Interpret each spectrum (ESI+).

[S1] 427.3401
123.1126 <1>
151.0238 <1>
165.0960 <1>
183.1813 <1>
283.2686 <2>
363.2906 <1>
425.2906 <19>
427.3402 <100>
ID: Composition C23H48NaO5+; not identified further. Another ion of the same compound would help confirm this. RT 6.2 min.

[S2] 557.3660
85.1018 <1> C6H13+
89.0605 <4> C4H9O2+
107.0855 <1> C8H11+
121.1012 <1> C9H13+
133.0881 <3>
177.1134 <1>
275.1106 <2>
283.2649 <1>
284.2678 <1>
301.1239 <1>
315.3039 <2>
319.1373 <15>
320.1414 <2>
327.2027 <1> C14H31O8+
499.3621 <4>
500.3609 <1>
537.4416 <2>
557.3673 <100> C28H54NaO9+ (precursor)
ID: Tentatively CCCCCCCCCCCCCCCC(=O)OCCOCCOCCOCCOCCOCC(=O)O or a related isomer (C28H54O9, [M+Na]+). Class: Carboxylic acids and derivatives. A better scan would help confirm this. RT 6.0 min.
Possible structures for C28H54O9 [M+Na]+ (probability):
CCCCCCCCCCCCCCCC(=O)OCCOCCOCCOCCOCCOCC(=O)O 0.69
other 0.31

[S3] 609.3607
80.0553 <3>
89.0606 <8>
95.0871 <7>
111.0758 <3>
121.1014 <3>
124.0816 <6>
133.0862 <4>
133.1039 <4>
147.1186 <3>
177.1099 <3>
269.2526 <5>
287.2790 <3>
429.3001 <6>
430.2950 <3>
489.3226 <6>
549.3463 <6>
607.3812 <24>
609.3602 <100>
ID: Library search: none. No formula scored well. By mass alone: 133.0862 C6H13O3+, 121.1014 C9H13+, 89.0606 C4H9O2+. RT 5.6 min.

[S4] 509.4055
85.1022 <11>
87.0435 <4> C4H7O2+
89.0602 <100>
90.0647 <7>
97.1038 <5>
99.1187 <8>
107.0717 <9>
117.0893 <5>
127.1494 <5>
133.0862 <69>
134.0909 <5>
177.1129 <36>
183.2122 <11>
221.1396 <8>
239.1527 <6>
271.2599 <6>
327.1976 <13>
507.2898 <17>
ID: C27H57O8+; most likely C27H56O8 as [M+H]+. No structure assigned. A better scan would help confirm this. RT 5.3 min.
Possible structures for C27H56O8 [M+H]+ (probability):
CCCCCCCCCCCCCOCCOCCOCCOCCOCCOCCOCCO 0.22
CC(C)CCCCCCCCCCOCCOCCOCCOCCOCCOCCOCCO 0.09
other 0.69

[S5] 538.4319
89.0600 <3>
283.2641 <100> C18H35O2+
284.2676 <16>
521.4058 <4> C28H57O8+
ID: Likely CCCCCCCCCCCCCCCC(=O)OCCOCCOCCOCCOCCOCCO or a close isomer (C28H56O8, [M+NH4]+). Class: Fatty Acyls. RT 6.1 min.
Possible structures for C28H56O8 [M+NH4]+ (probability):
CCCCCCCCCCCCCCCC(=O)OCCOCCOCCOCCOCCOCCO 0.72
other 0.28

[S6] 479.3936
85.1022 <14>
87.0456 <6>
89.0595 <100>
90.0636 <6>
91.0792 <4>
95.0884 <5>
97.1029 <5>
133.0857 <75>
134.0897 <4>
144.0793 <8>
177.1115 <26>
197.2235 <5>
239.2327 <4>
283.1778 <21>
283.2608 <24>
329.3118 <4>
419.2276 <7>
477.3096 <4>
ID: C26H55O7+; most likely C26H54O7 as [M+H]+. No structure assigned. A better scan would help confirm this. RT 5.7 min.
Possible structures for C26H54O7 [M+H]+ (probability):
3,6,9,12,15,18-Hexaoxadotriacontan-1-ol, CCCCCCCCCCCCCCOCCOCCOCCOCCOCCOCCO 0.23
CCCCCCCCCCCCC(C)OCCOCCOCCOCCOCCOCCO (in silico) 0.04
other 0.73

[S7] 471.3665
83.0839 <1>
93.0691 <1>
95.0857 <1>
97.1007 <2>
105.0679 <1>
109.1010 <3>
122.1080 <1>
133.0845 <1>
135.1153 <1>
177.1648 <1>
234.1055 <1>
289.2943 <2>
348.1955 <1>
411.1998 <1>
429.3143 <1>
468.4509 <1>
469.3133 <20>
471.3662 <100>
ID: Tentative composition C25H52NaO6+. Another ion of the same compound would help confirm this. RT 6.2 min.

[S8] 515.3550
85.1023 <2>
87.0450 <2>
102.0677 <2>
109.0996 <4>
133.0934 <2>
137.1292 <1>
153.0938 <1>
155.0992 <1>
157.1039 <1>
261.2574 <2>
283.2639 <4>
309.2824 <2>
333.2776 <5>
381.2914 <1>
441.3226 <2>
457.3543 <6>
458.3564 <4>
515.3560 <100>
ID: Tentative composition C26H52NaO8+. Another ion of the same compound would help confirm this. RT 5.7 min.

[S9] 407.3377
85.1018 <12> C6H13+
89.0602 <100>
99.1185 <15>
127.1536 <7>
133.0856 <61>
134.0938 <9>
169.1996 <7>
170.2003 <6>
177.1098 <30>
195.1295 <7>
213.2180 <7>
221.1371 <8>
239.1481 <37> C10H23O6+
257.2501 <6>
342.1818 <5>
347.2220 <10>
349.2310 <10>
407.3366 <21> C22H47O6+ (precursor)
ID: Tentatively Laureth-5, CCCCCCCCCCCCOCCOCCOCCOCCOCCO or a related isomer (C22H46O6, [M+H]+). A better scan would help confirm this. RT 5.0 min.
Possible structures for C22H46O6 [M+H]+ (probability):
Laureth-5, CCCCCCCCCCCCOCCOCCOCCOCCOCCO 0.35
CCCCCCCCC(C)CCOCCOCCOCCOCCOCCO 0.06
CCCCCCCCCCC(C)OCCOCCOCCOCCOCCO 0.04
CCCCCCCCCC(C)COCCOCCOCCOCCOCCO 0.03
other 0.52

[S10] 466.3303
84.0830 <4>
85.1032 <9>
89.0596 <15>
133.0875 <11>
155.0091 <15> C3H8O5P+
177.1103 <9>
283.1747 <6>
294.3157 <78> C20H40N+
295.3148 <10>
312.3278 <28>
313.3283 <7>
392.2939 <6> C20H43NO4P+
405.2692 <4>
423.2928 <4>
448.3222 <15>
449.3277 <6>
463.3141 <5>
466.3306 <100> C23H49NO6P+ (precursor)
ID: A weak lead: LPE O-18:1, C23H48NO6P, [M+H]+. A better scan would help confirm this. RT 5.2 min.

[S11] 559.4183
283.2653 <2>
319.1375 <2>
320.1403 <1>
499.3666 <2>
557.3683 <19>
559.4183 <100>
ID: Composition C29H60NaO8+; not identified further. Another ion of the same compound would help confirm this. RT 6.0 min.

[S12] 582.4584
89.0603 <4> C4H9O2+
133.0862 <5> C6H13O3+
283.2644 <100> C18H35O2+
284.2680 <15>
565.4305 <6> C30H61O9+
582.4568 <4> C30H64NO9+ (precursor)
ID: Likely CCCCCCCCCCCCCCCC(=O)OCCOCCOCCOCCOCCOCCOCCO or a close isomer (C30H60O9, [M+NH4]+). Class: Fatty Acyls. RT 6.0 min.
Possible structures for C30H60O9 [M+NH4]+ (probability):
CCCCCCCCCCCCCCCC(=O)OCCOCCOCCOCCOCCOCCOCCO 0.75
other 0.25

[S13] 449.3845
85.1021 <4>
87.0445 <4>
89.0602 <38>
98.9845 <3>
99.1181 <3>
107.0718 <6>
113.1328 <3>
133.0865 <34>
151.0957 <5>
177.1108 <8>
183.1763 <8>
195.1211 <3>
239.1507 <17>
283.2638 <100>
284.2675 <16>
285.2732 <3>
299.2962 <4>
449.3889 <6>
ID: Composition C25H53O6+; not identified further. Much of the strong signal is not assigned to this ion. RT 6.2 min.

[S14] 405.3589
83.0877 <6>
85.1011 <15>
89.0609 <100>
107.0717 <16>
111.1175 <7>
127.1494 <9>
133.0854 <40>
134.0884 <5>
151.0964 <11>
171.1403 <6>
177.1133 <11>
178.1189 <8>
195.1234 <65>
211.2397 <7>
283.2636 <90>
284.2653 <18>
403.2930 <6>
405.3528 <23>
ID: Tentative composition C23H49O5+. A better scan would help confirm this. RT 6.2 min.

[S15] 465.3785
87.0460 <15>
89.0595 <100>
99.1149 <15>
113.1307 <11>
133.0867 <55>
151.0291 <10>
165.0912 <11> C10H13O2+
177.1141 <16>
183.2131 <14>
184.2155 <10>
185.1302 <9>
239.1436 <14>
255.2329 <21> C16H31O2+
269.2483 <9>
283.1702 <28>
294.3165 <14>
347.2738 <11>
463.3099 <14>
ID: Tentative composition C25H53O7+. RT 5.4 min.
Possible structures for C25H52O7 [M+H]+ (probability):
CCCCCCCCCCCCCOCCOCCOCCOCCOCCOCCO 0.38
CC(C)CCCCCCCCCCOCCOCCOCCOCCOCCOCCO 0.07
other 0.55

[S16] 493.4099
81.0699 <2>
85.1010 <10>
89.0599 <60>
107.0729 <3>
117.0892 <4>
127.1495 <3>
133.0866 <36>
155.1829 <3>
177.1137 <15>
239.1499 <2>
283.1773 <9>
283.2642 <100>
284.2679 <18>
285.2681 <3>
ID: Composition C27H57O7+; not identified further. A better scan would help confirm this. Much of the strong signal is not assigned to this ion. RT 6.1 min.

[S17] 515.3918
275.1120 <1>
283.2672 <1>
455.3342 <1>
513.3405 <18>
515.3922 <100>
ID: Composition C27H56NaO7+; not identified further. Another ion of the same compound would help confirm this. RT 6.1 min.

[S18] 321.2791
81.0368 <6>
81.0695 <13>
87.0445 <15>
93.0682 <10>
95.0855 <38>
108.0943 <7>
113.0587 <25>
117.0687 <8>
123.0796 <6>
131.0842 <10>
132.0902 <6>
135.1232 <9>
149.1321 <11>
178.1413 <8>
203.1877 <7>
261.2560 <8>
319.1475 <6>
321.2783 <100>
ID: Composition C21H37O2+; not identified further. RT 5.4 min.

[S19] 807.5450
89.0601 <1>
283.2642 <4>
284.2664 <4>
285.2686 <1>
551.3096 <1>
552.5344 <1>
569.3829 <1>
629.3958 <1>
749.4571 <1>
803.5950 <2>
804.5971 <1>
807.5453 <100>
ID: Tentative composition C40H80NaO14+. Another ion of the same compound would help confirm this. RT 5.8 min.

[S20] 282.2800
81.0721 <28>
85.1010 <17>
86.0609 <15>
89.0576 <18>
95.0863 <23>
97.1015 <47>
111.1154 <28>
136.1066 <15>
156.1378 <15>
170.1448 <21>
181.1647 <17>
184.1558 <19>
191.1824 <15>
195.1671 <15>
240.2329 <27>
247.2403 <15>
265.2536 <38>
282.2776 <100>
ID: Composition C18H36NO+; not identified further. May be an in-source fragment. RT 6.1 min.

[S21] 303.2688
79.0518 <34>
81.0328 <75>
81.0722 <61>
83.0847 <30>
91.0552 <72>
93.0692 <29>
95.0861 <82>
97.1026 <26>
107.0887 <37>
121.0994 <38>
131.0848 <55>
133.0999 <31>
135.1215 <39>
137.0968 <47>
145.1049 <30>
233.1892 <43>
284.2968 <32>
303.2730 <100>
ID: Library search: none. No formula scored well. By mass alone: 137.0968 C9H13O+, 131.0848 C10H11+, 95.0861 C7H11+, 93.0692 C7H9+, 83.0847 C6H11+. RT 6.0 min.

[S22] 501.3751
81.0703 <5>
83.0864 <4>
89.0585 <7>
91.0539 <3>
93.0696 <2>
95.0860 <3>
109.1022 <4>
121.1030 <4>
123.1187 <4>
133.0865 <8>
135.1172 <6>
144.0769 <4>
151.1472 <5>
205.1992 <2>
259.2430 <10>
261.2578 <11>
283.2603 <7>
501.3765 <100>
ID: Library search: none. No formula scored well. By mass alone: 151.1472 C11H19+, 135.1172 C10H15+, 133.0865 C6H13O3+, 95.0860 C7H11+, 93.0696 C7H9+, 91.0539 C7H7+, 89.0585 C4H9O2+, 83.0864 C6H11+, 81.0703 C6H9+. RT 5.6 min.

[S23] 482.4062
85.1017 <16> C6H13+
87.0447 <14> C4H7O2+
89.0605 <100>
97.1035 <10>
102.0698 <6>
103.0379 <8> C4H7O3+
107.0708 <9> C4H11O3+
113.1340 <14>
124.0816 <10>
133.0868 <95>
177.1133 <40>
183.2116 <10> C13H27+
210.1184 <9>
271.2637 <21>
283.1754 <40> C12H27O7+
284.1731 <11>
465.3752 <72> C25H53O7+
466.3796 <18>
ID: C25H56NO7+; most likely C25H52O7 as [M+NH4]+. No structure assigned. Class: Organooxygen compounds. A better scan would help confirm this. RT 5.3 min.
Possible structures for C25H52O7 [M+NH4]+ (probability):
CCCCCCCCCCCCCOCCOCCOCCOCCOCCOCCO 0.27
CC(C)CCCCCCCCCCOCCOCCOCCOCCOCCOCCO 0.12
other 0.61

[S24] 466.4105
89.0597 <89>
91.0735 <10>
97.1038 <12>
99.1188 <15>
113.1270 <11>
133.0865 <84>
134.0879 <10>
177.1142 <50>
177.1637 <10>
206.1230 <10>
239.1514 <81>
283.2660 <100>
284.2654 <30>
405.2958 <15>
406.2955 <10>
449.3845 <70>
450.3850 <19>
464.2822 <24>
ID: C25H56NO6+; most likely C25H52O6 as [M+NH4]+. No structure assigned. RT 6.2 min.

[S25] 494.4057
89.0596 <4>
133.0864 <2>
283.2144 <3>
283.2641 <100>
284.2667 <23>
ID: Composition C26H56NO7+; not identified further. Much of the strong signal is not assigned to this ion. RT 6.2 min.

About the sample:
Species: Homo sapiens
Acquired on: maXis
Material: feces (swab extract)
Extract: 90% ethanol
Title: AMG 500 09202016
Keywords: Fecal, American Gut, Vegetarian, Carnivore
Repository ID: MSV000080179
